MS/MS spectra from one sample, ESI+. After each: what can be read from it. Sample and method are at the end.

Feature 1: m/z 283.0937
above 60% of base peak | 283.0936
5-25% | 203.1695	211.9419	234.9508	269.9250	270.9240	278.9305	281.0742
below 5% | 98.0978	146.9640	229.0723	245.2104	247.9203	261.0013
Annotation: Composition C15H16NaO4+; not identified further. This ion alone may not settle the call. Retention 5.1 min.

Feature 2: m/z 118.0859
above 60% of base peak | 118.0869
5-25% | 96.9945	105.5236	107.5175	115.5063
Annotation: Composition C5H12NO2+; not identified further. This scan alone may not settle the call. Retention 5.0 min.

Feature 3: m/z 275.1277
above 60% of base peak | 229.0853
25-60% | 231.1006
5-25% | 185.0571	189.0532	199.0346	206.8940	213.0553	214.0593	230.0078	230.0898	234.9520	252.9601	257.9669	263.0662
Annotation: Likely formula C16H18O4 ([M+H]+, ion C16H19O4+). Confidence 0.74. Retention 4.9 min.
Peaks:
- 231.1006: C14H15O3+ loss of C2H4O
- 229.0853: C14H13O3+ loss of C2H6O
- 213.0553: C13H9O3+ loss of C3H10O
- 189.0532: C11H9O3+ loss of C5H10O
Chance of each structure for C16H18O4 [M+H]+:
- ethyl 1,4-dimethoxy-3-methylnaphthalene-2-carboxylate, CCOC(=O)c1c(C)c(OC)c2ccccc2c1OC (29%)
- something else (71%)

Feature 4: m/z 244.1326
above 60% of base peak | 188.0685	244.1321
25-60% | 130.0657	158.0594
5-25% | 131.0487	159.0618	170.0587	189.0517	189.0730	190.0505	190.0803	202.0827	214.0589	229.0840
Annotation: Ion formula probably C15H18NO2+. This scan alone may not settle the call. Retention 5.4 min.

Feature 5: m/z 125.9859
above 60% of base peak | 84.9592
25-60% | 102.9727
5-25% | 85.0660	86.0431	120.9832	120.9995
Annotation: Probably not a sample metabolite as such: calcium adduct ion, CaC3H4NO2+. Confidence 0.65. Retention 5.2 min.

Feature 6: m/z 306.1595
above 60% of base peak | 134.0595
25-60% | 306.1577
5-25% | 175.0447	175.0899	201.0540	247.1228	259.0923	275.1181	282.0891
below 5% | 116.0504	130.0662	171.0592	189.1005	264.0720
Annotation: Likely formula C19H19N3O ([M+H]+, ion C19H20N3O+). This scan alone may not settle the call. Confidence 0.76. Retention 4.8 min.
Peaks:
- 306.1577: C19H20N3O+ precursor
- 275.1181: C18H15N2O+ loss of CH5N
- 247.1228: C17H15N2+ loss of C2H5NO
- 189.1005: C11H13N2O+ loss of C8H7N
- 134.0595: C8H8NO+ loss of C11H12N2
- 130.0662: C9H8N+ loss of C10H12N2O
- 116.0504: C8H6N+ loss of C11H14N2O
Chance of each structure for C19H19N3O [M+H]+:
- CN1c2ccccc2C(=O)N2CCC3c4ccccc4NC3C21 (21%)
- Goshuyuamide I, CNc1ccccc1C(=O)N1CCc2c([nH]c3ccccc23)C1 (15%)
- Cc1cc(CNC(=O)c2ccc(C)c(N)c2)c2ccccc2n1 (in silico) (3%)
- something else (61%)

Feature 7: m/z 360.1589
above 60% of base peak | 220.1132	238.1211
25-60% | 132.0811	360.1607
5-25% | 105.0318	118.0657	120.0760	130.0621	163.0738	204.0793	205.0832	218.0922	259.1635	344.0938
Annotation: [M+H]+ of C23H21NO3, probably (2,3-diphenylmorpholin-2-yl) benzoate, O=C(OC1(c2ccccc2)OCCNC1c1ccccc1)c1ccccc1. Confidence 0.71. Retention 5.6 min.
Peaks:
- 360.1607: C23H22NO3+ precursor
- 238.1211: C16H16NO+ (piece *C1(c2ccccc2)OCCNC1c1ccccc1)
- 220.1132: C16H14N+ loss of C7H8O3
- 204.0793: C15H10N+ loss of C8H12O3
- 163.0738: C10H11O2+ loss of C13H11NO
- 132.0811: C9H10N+
- 118.0657: C8H8N+
Chance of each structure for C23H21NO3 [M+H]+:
- (2,3-diphenylmorpholin-2-yl) benzoate, O=C(OC1(c2ccccc2)OCCNC1c1ccccc1)c1ccccc1 (71%)
- something else (29%)

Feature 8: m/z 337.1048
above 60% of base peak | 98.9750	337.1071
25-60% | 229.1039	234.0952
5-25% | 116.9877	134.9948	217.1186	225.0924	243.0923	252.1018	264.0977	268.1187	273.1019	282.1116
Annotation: Ion formula probably C18H18NaO5+. This ion alone may not settle the call. Much of the strong signal is not assigned to this ion. Retention 5.3 min.

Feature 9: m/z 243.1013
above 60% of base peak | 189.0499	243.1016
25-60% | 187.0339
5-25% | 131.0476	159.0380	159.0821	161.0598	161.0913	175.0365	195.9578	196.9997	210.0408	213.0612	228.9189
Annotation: Composition C15H15O3+; not identified further. Much of the strong signal is not assigned to this ion. Retention 5.0 min.

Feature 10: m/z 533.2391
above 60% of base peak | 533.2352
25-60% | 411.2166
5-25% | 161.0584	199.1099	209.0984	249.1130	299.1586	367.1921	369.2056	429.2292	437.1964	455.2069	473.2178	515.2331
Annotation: Ion formula probably C28H37O10+. Confidence 0.58. Retention 5.0 min.
Peaks:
- 533.2352: C28H37O10+ precursor
- 473.2178: C26H33O8+ loss of C2H4O2
- 455.2069: C26H31O7+ loss of C2H6O3
- 437.1964: C26H29O6+ loss of C2H8O4
- 429.2292: C25H33O6+ loss of C3H4O4
- 411.2166: C25H31O5+ loss of C3H6O5
- 369.2056: C23H29O4+ loss of C5H8O6
- 367.1921: C23H27O4+ loss of C5H10O6
- 249.1130: C14H17O4+
- 199.1099: C14H15O+
- 161.0584: C10H9O2+

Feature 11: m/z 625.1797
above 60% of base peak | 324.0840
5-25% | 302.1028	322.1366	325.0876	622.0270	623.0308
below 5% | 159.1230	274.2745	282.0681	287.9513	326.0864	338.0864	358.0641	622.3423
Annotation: Composition C32H30N2NaO10+; not identified further. This scan alone may not settle the call. Confidence 0.96. Retention 5.3 min.
Peaks:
- 302.1028: C16H16NO5+

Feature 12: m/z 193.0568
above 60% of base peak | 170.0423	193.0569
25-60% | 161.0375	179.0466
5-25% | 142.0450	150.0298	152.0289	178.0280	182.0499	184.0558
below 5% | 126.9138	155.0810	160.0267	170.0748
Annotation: Probably not a sample metabolite as such: calcium adduct ion, CaC6H17O2S+. Confidence 0.59. Retention 5.5 min.

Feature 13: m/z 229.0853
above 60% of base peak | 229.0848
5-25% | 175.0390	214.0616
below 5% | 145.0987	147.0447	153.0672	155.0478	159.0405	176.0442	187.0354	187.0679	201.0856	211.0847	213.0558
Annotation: Composition C14H13O3+; not identified further. Retention 5.3 min.

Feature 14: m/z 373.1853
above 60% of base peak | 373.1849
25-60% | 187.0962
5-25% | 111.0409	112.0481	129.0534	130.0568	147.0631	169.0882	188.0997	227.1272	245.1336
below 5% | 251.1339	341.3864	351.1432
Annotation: Composition C18H29O8+; not identified further. This scan alone may not settle the call. Retention 5.2 min.

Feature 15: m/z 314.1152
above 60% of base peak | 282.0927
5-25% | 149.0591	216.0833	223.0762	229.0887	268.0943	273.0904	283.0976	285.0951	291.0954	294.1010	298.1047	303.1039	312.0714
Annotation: Candidate ion formulas, none certain: C21H16NO2+ 0.33. Retention 4.8 min.

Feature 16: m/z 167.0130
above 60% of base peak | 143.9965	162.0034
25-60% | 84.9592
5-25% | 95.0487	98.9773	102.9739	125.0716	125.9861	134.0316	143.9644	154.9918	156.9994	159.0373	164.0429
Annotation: Probably not a sample metabolite as such: calcium adduct ion, CaC5H7N2O2+. Confidence 0.86. Retention 5.1 min.

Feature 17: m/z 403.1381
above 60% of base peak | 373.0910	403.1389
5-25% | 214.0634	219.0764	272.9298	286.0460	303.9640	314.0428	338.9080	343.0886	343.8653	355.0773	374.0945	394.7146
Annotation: Ion formula probably C21H23O8+. Retention 5.3 min.

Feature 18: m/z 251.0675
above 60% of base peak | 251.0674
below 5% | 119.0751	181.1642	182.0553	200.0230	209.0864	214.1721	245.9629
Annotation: Ion formula probably C14H12NaO3+. Possibly formed in the source. Retention 5.4 min.

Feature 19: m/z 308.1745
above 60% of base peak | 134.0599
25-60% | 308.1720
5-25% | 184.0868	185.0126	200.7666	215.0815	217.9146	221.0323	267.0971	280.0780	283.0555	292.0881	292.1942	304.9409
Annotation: Ion formula probably C19H22N3O+. This scan alone may not settle the call. Much of the strong signal is not assigned to this ion. Retention 5.3 min.

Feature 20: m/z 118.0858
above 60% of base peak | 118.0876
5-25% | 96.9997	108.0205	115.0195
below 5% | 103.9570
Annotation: Ion formula probably C5H12NO2+. Retention 5.0 min.

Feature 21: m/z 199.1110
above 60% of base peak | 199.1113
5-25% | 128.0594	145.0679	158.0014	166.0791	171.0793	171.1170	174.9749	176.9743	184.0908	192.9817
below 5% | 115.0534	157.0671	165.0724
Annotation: Composition C14H15O+; not identified further. This scan alone may not settle the call. Retention 5.1 min.

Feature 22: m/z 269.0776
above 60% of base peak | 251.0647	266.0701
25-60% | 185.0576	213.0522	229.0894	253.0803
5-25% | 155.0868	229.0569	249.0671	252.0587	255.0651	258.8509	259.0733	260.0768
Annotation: Ion formula probably C14H14NaO4+. This scan alone may not settle the call. Much of the strong signal is not assigned to this ion. Retention 5.4 min.

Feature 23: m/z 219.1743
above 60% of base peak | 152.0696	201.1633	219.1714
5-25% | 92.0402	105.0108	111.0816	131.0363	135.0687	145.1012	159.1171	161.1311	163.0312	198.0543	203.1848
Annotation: Neutral losses: H2O to 201.1633. Low-mass fragments fit 159.1171 C12H15+, 145.1012 C11H13+, 111.0816 C7H11O+. Retention 5.6 min.

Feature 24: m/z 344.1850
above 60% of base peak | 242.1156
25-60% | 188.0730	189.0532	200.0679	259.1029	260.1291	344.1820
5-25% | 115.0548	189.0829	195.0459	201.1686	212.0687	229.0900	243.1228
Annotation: Ion formula probably C20H26NO4+. Retention 5.6 min.

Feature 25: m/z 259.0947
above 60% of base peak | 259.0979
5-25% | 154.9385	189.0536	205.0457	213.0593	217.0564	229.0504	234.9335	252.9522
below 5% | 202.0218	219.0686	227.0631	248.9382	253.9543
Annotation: Composition C15H15O4+; not identified further. This scan alone may not settle the call. Retention 4.8 min.

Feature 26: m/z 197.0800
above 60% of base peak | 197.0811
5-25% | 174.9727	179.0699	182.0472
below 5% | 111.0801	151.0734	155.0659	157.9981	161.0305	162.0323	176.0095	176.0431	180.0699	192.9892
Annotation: Composition C10H13O4+; not identified further. This scan alone may not settle the call. Retention 5.0 min.

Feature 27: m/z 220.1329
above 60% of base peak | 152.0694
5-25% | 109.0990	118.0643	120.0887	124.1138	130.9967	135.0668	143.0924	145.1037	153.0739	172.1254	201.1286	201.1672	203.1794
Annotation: Ion formula probably C13H18NO2+. This scan alone may not settle the call. Confidence 0.82. Retention 5.6 min.
Peaks:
- 152.0694: C8H10NO2+ loss of C5H8
- 118.0643: C8H8N+ loss of C5H10O2

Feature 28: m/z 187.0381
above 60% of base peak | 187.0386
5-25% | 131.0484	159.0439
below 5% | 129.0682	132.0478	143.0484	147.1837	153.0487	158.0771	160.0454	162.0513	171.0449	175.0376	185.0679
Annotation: Likely formula C11H6O3 ([M+H]+, ion C11H7O3+). Class: Coumarins and derivatives. This scan alone may not settle the call. Confidence 0.81. Retention 5.5 min.
Peaks:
- 187.0386: C11H7O3+ precursor
- 159.0439: C10H7O2+ loss of CO
- 143.0484: C10H7O+ loss of CO2
- 131.0484: C9H7O+ loss of C2O2
Chance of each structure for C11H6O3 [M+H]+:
- angelicin, O=c1ccc2ccc3occc3c2o1 (18%)
- Pseudoisopsoralen, O=c1ccc2ccc3ccoc3c2o1 (9%)
- Psoralen, O=c1ccc2cc3ccoc3cc2o1 (7%)
- pyrano[3,2-b][1]benzofuran-2-one, O=c1ccc2oc3ccccc3c2o1 (7%)
- furo[2,3-f]chromen-9-one, O=c1ccoc2ccc3ccoc3c12 (6%)
- something else (53%)

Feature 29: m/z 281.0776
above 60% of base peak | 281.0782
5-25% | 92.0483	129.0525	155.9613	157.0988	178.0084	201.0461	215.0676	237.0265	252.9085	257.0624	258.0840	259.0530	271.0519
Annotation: Composition C15H14NaO4+; not identified further. This ion alone may not settle the call. Retention 4.9 min.

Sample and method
Species: Citrus sinensis
Instrument: maXis 4G
Preparation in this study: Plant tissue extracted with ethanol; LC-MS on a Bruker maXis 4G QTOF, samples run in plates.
Sample metadata: health: Survivor; hlb disease rating: 1.5; strain: Parson Brown; material: Roots; genotype: rootstock: Sour Orange
Dataset: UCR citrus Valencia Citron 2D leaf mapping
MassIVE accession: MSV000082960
